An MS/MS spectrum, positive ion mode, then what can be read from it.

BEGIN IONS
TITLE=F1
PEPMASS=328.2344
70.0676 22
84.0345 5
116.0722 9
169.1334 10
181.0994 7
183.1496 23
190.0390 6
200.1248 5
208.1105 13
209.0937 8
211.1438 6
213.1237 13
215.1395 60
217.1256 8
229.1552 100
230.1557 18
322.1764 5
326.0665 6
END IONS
Best ion formula, uncertain: C14H34NO7+. This spectrum alone may not be enough to confirm it. Much of the strong signal is not assigned to this ion. Eluted at 128 s.

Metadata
Organism or sample type: Pseudomonas aeruginosa
MS platform: microTOF LC
Genotype: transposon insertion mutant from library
Extract: ethyl acetate/methanol
Strain: PA14
Title: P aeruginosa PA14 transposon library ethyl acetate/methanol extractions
Tags: proteomics
Repository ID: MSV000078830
